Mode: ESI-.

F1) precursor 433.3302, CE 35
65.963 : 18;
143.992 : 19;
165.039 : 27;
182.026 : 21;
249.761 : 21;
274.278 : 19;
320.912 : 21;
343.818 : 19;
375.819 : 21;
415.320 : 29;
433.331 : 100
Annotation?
Composition C27H45O4-; not identified further. This scan alone may not settle the call. Much of the strong signal is not assigned to this ion. Observed at 157 s.

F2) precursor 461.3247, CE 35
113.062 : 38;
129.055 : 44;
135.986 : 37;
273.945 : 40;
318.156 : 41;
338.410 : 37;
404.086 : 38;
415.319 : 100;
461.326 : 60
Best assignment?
Tentative composition C28H45O5-. Observed at 147 s.

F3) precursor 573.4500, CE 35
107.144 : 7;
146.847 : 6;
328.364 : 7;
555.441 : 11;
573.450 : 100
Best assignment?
Tentative composition C36H61O5-. Another ion of the same compound would help confirm this. Observed at 146 s.

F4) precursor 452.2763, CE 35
77.948 : 10;
106.110 : 10;
180.084 : 10;
255.231 : 100 "C16H31O2-";
298.221 : 12;
424.062 : 11;
444.426 : 11;
452.276 : 34 "C21H43NO7P- precursor"
Identity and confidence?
A weak lead: LPE 16:0, C21H44NO7P, [M-H]-. Confidence 0.69. The spectrum may be mixed. Observed at 147 s.

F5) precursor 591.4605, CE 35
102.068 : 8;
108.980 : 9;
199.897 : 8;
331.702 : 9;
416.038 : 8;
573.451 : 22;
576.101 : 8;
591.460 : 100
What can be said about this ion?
Composition C36H63O6-; not identified further. This scan alone may not settle the call. Observed at 150 s.

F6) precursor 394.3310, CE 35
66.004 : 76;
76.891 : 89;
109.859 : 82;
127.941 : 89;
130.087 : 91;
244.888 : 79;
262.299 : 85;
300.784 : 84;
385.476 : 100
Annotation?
Composition C24H44NO3-; not identified further. This scan alone may not settle the call. Much of the strong signal is not assigned to this ion. The spectrum may be mixed. Observed at 148 s.

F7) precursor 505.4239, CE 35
71.013 : 16 "C3H3O2-";
81.927 : 5;
84.875 : 4;
124.157 : 4;
203.868 : 6;
225.185 : 74 "C14H25O2-";
243.288 : 5;
249.013 : 5;
336.782 : 4;
435.374 : 5;
439.993 : 5;
441.194 : 55;
445.122 : 14;
505.424 : 100 "C32H57O4- precursor"
What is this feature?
Ion C32H57O4-, likely [M-H]- of C32H58O4; structure open. Confidence 0.72. Observed at 154 s.
Structure candidates for C32H58O4 [M-H]-, most likely first: CCCCC=CCCCCCCCC(=O)OC(CC=CCCCCCCCC(=O)O)CCCCCC (0.30) | 8-[(Z)-tetradec-9-enoyl]oxyoctadec-9-enoic acid, CCCCC=CCCCCCCCC(=O)OC(C=CCCCCCCCC)CCCCCCC(=O)O (0.09) | 13-[(9Z,12Z)-octadeca-9,12-dienoyl]oxytetradecanoic acid, CCCCCC=CCC=CCCCCCCCC(=O)OC(C)CCCCCCCCCCCC(=O)O (0.03) | not listed (0.58)

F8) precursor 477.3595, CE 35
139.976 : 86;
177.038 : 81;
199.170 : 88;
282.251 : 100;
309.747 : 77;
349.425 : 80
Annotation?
Tentative composition C29H49O5-. Another ion of the same compound would help confirm this. Much of the strong signal is not assigned to this ion. Observed at 147 s.

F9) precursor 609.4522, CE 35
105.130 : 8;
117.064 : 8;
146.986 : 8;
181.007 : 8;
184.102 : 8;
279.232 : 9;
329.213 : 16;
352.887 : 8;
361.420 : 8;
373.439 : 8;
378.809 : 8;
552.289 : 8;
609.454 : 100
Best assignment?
Tentative composition C36H63O7-. The selected precursor is its M+2 isotope peak. Observed at 148 s.

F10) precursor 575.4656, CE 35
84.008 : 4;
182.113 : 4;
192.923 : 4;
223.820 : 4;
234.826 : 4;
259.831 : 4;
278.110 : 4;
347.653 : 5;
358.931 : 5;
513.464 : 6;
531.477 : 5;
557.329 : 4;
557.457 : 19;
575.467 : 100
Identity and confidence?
Tentative composition C36H63O5-. Observed at 155 s.

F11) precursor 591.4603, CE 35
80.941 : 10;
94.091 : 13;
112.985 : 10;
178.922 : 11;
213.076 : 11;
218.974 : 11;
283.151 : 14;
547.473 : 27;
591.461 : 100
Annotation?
Composition C36H63O6-; not identified further. This scan alone may not settle the call. Observed at 154 s.

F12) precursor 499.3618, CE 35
88.883 : 27;
125.096 : 46 "C8H13O-";
144.094 : 31;
187.097 : 36 "C9H15O4-";
255.232 : 100 "C16H31O2-";
305.991 : 27;
352.187 : 29;
449.014 : 32;
499.366 : 85 "C28H51O7- precursor"
Annotation?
Tentative composition C28H51O7-. Observed at 153 s.

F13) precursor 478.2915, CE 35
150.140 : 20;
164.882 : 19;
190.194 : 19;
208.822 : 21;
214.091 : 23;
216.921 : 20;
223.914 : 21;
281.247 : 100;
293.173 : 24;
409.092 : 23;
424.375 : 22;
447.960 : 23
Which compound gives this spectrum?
Formula candidates: C23H45NO7P-, score 0.18. Observed at 152 s.

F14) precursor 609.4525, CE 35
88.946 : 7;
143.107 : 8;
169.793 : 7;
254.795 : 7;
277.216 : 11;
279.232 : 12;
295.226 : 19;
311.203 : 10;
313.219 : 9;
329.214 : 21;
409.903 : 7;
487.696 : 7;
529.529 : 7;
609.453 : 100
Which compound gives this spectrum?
Tentative composition C36H63O7-. The selected precursor is its M+2 isotope peak. Observed at 155 s.

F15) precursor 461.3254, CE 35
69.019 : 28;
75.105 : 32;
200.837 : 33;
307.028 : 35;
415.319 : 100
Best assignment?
Tentative composition C28H45O5-. Observed at 154 s.

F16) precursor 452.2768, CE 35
134.123 : 16;
147.137 : 15;
206.895 : 16;
255.232 : 100 "C16H31O2-";
299.086 : 16;
363.986 : 16;
407.400 : 16;
452.277 : 29 "C21H43NO7P- precursor"
Best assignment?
Tentative composition C21H43NO7P-. Confidence 0.69. The spectrum may be mixed. Observed at 144 s.

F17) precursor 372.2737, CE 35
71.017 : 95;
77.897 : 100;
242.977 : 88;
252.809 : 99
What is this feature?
Tentative composition C20H38NO5-. This scan alone may not settle the call. Much of the strong signal is not assigned to this ion. Observed at 156 s.

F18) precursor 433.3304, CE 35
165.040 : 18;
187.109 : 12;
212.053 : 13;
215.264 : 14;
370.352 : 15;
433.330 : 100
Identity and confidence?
Tentative composition C27H45O4-. This scan alone may not settle the call. Observed at 153 s.

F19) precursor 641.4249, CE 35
267.214 : 58 "C17H31S-";
277.216 : 14 "C18H29O2-";
279.232 : 16 "C18H31O2-";
293.210 : 15 "C18H29O3-";
295.227 : 15 "C18H31O3-";
309.188 : 17 "C18H29O2S-";
311.203 : 63;
313.219 : 28 "C18H33O2S-";
327.199 : 56;
329.214 : 53;
463.272 : 32;
505.319 : 37;
595.369 : 34;
641.426 : 100 "C36H65O5S2- precursor"
What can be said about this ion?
Tentative composition C36H65O5S2-. Confidence 0.71. Observed at 155 s.

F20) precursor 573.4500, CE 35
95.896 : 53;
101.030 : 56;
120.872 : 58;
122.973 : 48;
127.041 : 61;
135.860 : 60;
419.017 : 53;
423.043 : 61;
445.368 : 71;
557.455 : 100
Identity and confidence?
Tentative composition C36H61O5-. Another ion of the same compound would help confirm this. Much of the strong signal is not assigned to this ion. Observed at 148 s.

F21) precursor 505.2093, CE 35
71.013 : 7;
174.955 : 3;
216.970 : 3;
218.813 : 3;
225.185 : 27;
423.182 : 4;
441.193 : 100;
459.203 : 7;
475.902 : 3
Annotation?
Formula candidates: C23H37O10S-, score 0.15. Mass differences fit CH2O2 + H2O to 441.193. The spectrum may be mixed. Observed at 151 s.

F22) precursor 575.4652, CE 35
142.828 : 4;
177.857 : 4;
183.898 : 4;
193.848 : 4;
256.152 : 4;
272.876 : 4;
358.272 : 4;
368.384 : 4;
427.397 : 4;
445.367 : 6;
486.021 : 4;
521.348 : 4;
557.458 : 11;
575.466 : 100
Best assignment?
Tentative composition C36H63O5-. This scan alone may not settle the call. Observed at 151 s.

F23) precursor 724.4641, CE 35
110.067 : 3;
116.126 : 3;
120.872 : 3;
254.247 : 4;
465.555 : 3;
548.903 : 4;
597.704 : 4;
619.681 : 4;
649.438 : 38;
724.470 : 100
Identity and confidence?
Formula candidates: C39H66NO11-, score 0.12. Observed at 144 s.

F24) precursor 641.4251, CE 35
118.020 : 8;
267.214 : 16 "C17H31S-";
279.231 : 18 "C18H31O2-";
293.211 : 23 "C18H29O3-";
295.225 : 11 "C18H31O3-";
309.188 : 21;
311.203 : 50;
313.219 : 28;
327.198 : 47;
329.214 : 45;
463.272 : 34;
505.319 : 34;
595.368 : 29;
641.426 : 100 "C36H65O5S2- precursor"
Which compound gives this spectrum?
Tentative composition C36H65O5S2-. Confidence 0.71. Observed at 152 s.

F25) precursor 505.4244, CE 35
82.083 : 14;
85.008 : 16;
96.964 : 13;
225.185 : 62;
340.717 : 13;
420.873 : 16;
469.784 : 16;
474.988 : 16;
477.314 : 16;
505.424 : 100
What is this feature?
Tentative composition C32H57O4-. This scan alone may not settle the call. Observed at 157 s.

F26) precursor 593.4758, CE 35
182.993 : 7;
263.780 : 9;
295.129 : 7;
295.227 : 8 "C18H31O3-";
297.243 : 10 "C18H33O3-";
313.238 : 11 "C18H33O4-";
505.766 : 7;
527.913 : 8;
557.456 : 14 "C36H61O4- loss of 2 H2O";
575.463 : 11 "C36H63O5- loss of H2O";
577.001 : 8;
593.475 : 100 "C36H65O6- precursor"
Best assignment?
Tentative composition C36H65O6-. Confidence 0.59. Observed at 150 s.

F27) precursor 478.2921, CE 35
235.994 : 10;
281.247 : 100 "C18H33O2-";
288.729 : 11;
431.245 : 11;
478.293 : 44 "C23H45NO7P- precursor"
Identity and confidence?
Ion C23H45NO7P-, likely [M-H]- of C23H46NO7P; structure open. Confidence 0.72. Observed at 149 s.

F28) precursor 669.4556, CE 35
84.061 : 9;
125.096 : 15 "C8H13O-";
187.097 : 22 "C9H15O4-";
255.231 : 13 "C16H31O2-";
669.456 : 100 "C37H65O10- precursor"
Which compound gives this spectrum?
Tentative composition C37H65O10-. Observed at 147 s.

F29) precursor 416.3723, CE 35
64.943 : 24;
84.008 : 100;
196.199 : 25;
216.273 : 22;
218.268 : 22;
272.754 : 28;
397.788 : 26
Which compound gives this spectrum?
Formula candidates: C24H50NO4-, score 0.08. Observed at 150 s.

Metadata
Organism: Homo sapiens
Instrument: Obitrap ID-X Tribrid
Sample: method: HILIC, negative ESI, metabolomics; clinical group: deceased body donor; decomposition stage: Skeletonised; material: tibial bone; time: 219 days post-mortem
Dataset: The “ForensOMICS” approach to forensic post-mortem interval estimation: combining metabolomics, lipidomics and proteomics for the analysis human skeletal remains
